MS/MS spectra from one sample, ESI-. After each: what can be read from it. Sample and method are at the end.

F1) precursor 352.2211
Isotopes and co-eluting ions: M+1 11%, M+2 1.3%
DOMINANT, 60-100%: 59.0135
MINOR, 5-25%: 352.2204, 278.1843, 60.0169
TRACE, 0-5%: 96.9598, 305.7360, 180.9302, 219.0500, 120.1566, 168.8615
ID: Composition C20H31O5-; not identified further. The selected precursor is its M+1 isotope peak. (p = 0.95). RT = 9.8 min CE 35.

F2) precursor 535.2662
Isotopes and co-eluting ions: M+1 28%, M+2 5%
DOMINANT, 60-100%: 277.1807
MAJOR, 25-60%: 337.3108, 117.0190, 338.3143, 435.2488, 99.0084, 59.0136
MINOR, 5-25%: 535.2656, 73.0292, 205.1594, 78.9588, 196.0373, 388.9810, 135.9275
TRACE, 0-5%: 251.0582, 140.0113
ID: No annotation. RT = 9.9 min CE 35.

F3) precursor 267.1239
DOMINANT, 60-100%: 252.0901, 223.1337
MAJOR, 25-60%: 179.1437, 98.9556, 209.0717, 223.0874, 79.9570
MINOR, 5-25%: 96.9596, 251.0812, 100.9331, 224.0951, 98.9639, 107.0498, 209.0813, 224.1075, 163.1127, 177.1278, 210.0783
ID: Ion C14H19O5-, likely [M-H]- of C14H20O5; structure open. The spectrum may be mixed. RT = 9.9 min CE 35.

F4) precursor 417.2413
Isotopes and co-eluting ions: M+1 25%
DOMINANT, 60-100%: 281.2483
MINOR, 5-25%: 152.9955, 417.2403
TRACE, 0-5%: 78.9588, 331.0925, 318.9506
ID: [M-H]- of C21H39O6P; a weak lead is CPA(18:1(9Z)/0:0), CCCCCCCCC=CCCCCCCCC(=O)OCC1COP(=O)(O)O1 or something close to it. (p = 0.66). RT = 9.9 min CE 35.
Possible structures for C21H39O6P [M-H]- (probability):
CPA(18:1(9Z)/0:0), CCCCCCCCC=CCCCCCCCC(=O)OCC1COP(=O)(O)O1, p=66%
not listed, p=34%
Peak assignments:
152.9955 C3H6O5P-
281.2483 C18H33O2-
417.2403 C21H38O6P- (precursor)

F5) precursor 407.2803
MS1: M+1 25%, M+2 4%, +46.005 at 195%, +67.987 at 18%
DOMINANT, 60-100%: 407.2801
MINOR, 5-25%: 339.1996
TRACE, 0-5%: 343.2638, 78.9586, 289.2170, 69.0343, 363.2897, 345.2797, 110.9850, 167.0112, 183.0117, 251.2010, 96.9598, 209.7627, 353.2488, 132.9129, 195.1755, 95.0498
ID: Tentative composition C24H39O5-. A better scan would help confirm this. RT = 10.2 min CE 35.

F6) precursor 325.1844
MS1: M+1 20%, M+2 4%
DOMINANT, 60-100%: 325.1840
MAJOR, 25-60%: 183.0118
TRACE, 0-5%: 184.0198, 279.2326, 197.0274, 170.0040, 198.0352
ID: [M-H]- of C18H30O3S; a weak lead is 4-dodecan-6-ylbenzenesulfonic acid, CCCCCCC(CCCCC)c1ccc(S(=O)(=O)O)cc1 or something close to it. (p = 0.52). RT = 10.2 min CE 35.
Possible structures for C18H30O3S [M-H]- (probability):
4-dodecan-3-ylbenzenesulfonic acid, CCCCCCCCCC(CC)c1ccc(S(=O)(=O)O)cc1, p=30%
4-dodecan-2-ylbenzenesulfonic acid, CCCCCCCCCCC(C)c1ccc(S(=O)(=O)O)cc1, p=9%
4-dodecan-6-ylbenzenesulfonic acid, CCCCCCC(CCCCC)c1ccc(S(=O)(=O)O)cc1, p=3%
4-(4,6,8-trimethylnonan-3-yl)benzenesulfonic acid, CCC(c1ccc(S(=O)(=O)O)cc1)C(C)CC(C)CC(C)C, p=3%
not listed, p=55%
Peak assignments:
183.0118 C8H7O3S-
184.0198 C8H8O3S-•
197.0274 C9H9O3S-
325.1840 C18H29O3S- (precursor)

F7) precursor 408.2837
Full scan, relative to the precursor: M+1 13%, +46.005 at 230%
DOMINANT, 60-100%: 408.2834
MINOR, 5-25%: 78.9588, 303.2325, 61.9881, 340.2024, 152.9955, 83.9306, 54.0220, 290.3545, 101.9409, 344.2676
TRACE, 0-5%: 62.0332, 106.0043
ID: Composition C24H39O5-; not identified further. The selected precursor is its M+1 isotope peak. RT = 10.2 min CE 35.

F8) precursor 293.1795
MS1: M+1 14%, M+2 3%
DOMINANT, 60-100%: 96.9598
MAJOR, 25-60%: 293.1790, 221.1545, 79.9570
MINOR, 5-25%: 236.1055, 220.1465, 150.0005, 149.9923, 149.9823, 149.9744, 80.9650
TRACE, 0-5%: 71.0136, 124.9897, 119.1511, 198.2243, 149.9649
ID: Ion C14H29O4S-, likely [M-H]- of C14H30O4S; structure open. (p = 0.97). RT = 10.4 min CE 35.
Possible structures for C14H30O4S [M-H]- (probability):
Myristyl sulfate, CCCCCCCCCCCCCCOS(=O)(=O)O, p=30%
sodium-tetradecyl-sulfate, CCCCC(CC)CCC(CC(C)C)OS(=O)(=O)O, p=11%
not listed, p=59%
Peak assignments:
80.9650 HO3S-
96.9598 HO4S-
221.1545 C14H21O2- loss of H8O2S
293.1790 C14H29O4S- (precursor)

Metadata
Sample origin: Homo sapiens
Mass spectrometer: Thermo Fusion Tribrid Orbitrap
Preparation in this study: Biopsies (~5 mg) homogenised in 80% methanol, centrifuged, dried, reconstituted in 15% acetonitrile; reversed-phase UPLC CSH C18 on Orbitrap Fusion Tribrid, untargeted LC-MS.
Sample metadata: treatment: none (non-IBD control); material: colon biopsy; clinical group: non-IBD control; sample source: Biopsy; chromatography: Reversed phase; ACQUITY UPLC CSH C18 (100 x 1 mm, 1.7 um)
Dataset: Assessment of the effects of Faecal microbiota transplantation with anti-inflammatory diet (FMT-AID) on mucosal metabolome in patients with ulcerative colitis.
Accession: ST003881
